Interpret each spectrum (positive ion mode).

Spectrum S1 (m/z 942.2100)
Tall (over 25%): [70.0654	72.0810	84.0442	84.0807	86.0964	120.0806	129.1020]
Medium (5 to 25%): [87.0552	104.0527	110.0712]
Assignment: Fragments with one fitting formula: 129.1020 C6H13N2O+, 120.0806 C8H10N+, 110.0712 C5H8N3+, 87.0552 C3H7N2O+, 86.0964 C5H12N+, 84.0807 C5H10N+, 84.0442 C4H6NO+, 72.0810 C4H10N+, 70.0654 C4H8N+. Possible markers: 120.0806 (phenylalanine immonium), 110.0712 (histidine immonium), 86.0964 (leucine or isoleucine immonium). No formula scored well. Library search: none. Observed at 4.3 min.

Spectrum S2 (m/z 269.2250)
Tall (over 25%): [269.2265 [C20H29+ (precursor)]]
Medium (5 to 25%): [69.0703 [C5H9+]	81.0701 [C6H9+ (loss of C14H20)]	113.8600	131.0851 [C10H11+ (loss of C10H18)]	145.1013 [C11H13+ (loss of C9H16)]	157.1007 [C12H13+ (loss of C8H16)]	171.1165 [C13H15+ (loss of C7H14)]	185.1320 [C14H17+ (loss of C6H12)]	187.1484 [C14H19+ (loss of C6H10)]]
Assignment: Ion formula C20H29+; adduct and structure open. A better scan would help confirm this. Estimated probability 0.94. Observed at 5.9 min.

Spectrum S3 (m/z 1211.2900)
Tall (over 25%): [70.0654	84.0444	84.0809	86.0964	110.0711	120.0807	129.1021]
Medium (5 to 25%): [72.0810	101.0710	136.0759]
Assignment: Fragments with one fitting formula: 136.0759 C8H10NO+, 129.1021 C6H13N2O+, 120.0807 C8H10N+, 110.0711 C5H8N3+, 101.0710 C4H9N2O+, 86.0964 C5H12N+, 84.0809 C5H10N+, 84.0444 C4H6NO+, 72.0810 C4H10N+, 70.0654 C4H8N+. Possible markers: 136.0759 (tyrosine immonium), 120.0807 (phenylalanine immonium), 110.0711 (histidine immonium). No formula scored well. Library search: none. Observed at 4.7 min.

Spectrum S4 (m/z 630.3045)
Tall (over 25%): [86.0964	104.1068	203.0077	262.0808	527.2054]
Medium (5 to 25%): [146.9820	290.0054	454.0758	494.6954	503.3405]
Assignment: Fragments with one fitting formula: 104.1068 C5H14NO+, 86.0964 C5H12N+. Possible markers: 104.1068 (choline), 86.0964 (leucine or isoleucine immonium). No formula scored well. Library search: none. Observed at 6.9 min.

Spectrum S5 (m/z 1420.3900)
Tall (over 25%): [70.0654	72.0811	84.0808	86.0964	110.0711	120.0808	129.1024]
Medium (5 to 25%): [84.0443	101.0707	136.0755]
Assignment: Fragments with one fitting formula: 136.0755 C8H10NO+, 129.1024 C6H13N2O+, 120.0808 C8H10N+, 110.0711 C5H8N3+, 101.0707 C4H9N2O+, 86.0964 C5H12N+, 84.0808 C5H10N+, 84.0443 C4H6NO+, 72.0811 C4H10N+, 70.0654 C4H8N+. Possible markers: 120.0808 (phenylalanine immonium), 110.0711 (histidine immonium), 86.0964 (leucine or isoleucine immonium). No formula scored well. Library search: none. Observed at 4.7 min.

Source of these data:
Source: Mus musculus
MS platform: Q Exactive
Preparation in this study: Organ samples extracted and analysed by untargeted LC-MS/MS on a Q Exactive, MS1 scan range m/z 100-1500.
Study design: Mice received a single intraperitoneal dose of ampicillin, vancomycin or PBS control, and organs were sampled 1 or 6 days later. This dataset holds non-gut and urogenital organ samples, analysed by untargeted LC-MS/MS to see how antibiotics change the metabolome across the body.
Material: blood
Sex: female
Project: ABX 3D Mouse Plates 22-28
